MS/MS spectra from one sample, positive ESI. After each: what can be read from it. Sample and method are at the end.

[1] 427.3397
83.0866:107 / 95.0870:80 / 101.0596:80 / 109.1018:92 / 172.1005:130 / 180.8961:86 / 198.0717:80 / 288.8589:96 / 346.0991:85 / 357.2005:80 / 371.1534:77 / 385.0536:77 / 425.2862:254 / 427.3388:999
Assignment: Low-mass fragments fit 109.1018 C8H13+, 95.0870 C7H11+, 83.0866 C6H11+. Formula: undetermined. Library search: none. RT = 8.4 min

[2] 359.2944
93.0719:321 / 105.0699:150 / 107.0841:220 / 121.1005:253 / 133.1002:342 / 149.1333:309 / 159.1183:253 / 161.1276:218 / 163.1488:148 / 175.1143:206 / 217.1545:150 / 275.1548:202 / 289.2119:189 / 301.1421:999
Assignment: Composition C24H39O2+; not identified further. A better scan would help confirm this. Some main peaks are unassigned, so the spectrum may be mixed. RT = 7.0 min

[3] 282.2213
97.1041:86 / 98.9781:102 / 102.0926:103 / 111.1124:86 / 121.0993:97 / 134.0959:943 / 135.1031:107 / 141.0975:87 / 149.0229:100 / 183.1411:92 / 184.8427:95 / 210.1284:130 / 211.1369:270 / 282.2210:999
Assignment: Ion formula probably C20H28N+. (p = 0.54). RT = 8.6 min.
Peak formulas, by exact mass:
- m/z 134.0959 C9H12N+
- m/z 210.1284 C15H16N+ (C5H12 lost)
- m/z 282.2210 C20H28N+ (precursor)
Candidates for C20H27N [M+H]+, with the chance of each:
- 23% N-phenyl-4-(2,4,4-trimethylpentan-2-yl)aniline, CC(C)(C)CC(C)(C)c1ccc(Nc2ccccc2)cc1
- 13% DBDPA, CC(C)(C)c1ccc(Nc2ccc(C(C)(C)C)cc2)cc1
- 64% not listed

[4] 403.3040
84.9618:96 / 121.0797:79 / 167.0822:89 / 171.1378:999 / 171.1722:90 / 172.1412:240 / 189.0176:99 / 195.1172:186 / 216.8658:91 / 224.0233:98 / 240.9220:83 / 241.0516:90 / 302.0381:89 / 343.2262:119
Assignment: Ranked ion formulas (unconfirmed): C22H43O6+ (33% of fragment height). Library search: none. RT = 8.3 min

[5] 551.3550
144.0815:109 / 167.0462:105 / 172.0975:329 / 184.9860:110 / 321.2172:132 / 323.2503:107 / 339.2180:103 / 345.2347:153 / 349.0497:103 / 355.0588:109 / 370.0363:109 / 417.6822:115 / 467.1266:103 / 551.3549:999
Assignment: Low-mass fragments fit 144.0815 C10H10N+. Formula: undetermined. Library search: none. RT = 7.2 min

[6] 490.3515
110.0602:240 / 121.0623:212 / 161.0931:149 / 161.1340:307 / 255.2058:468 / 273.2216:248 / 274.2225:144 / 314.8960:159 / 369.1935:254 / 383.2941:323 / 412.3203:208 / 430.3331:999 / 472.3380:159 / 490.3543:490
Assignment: Composition C29H48NO5+; not identified further. A better scan would help confirm this. RT = 4.7 min

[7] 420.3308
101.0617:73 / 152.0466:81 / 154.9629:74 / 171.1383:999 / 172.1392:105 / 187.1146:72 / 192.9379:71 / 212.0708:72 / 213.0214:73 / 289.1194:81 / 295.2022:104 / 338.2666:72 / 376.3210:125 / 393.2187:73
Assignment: Ranked ion formulas (unconfirmed): C22H46NO6+ (47% of fragment height). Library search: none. RT = 8.3 min

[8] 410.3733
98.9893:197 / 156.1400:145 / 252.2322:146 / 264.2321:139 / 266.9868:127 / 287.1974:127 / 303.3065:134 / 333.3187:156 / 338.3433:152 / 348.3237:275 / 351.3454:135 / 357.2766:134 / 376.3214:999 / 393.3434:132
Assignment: Ranked ion formulas (unconfirmed): C24H48N3O2+ (38% of fragment height). If right, neutral C24H47N3O2, [M+H]+. Under C24H48N3O2+: peaks explained: 348.3237 C23H42NO+, 338.3433 C22H44NO+, 303.3065 C22H39+, 264.2321 C17H30NO+, 252.2322 C16H30NO+, 156.1400 C9H18NO+. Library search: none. RT = 6.1 min

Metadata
Species: Homo sapiens
Acquired on: maXis (Bruker Daltonics maXis series)
Preparation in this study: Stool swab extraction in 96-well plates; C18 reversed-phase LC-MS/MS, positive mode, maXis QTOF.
Run details: dose: dilution factor 1000; material: human stool
Data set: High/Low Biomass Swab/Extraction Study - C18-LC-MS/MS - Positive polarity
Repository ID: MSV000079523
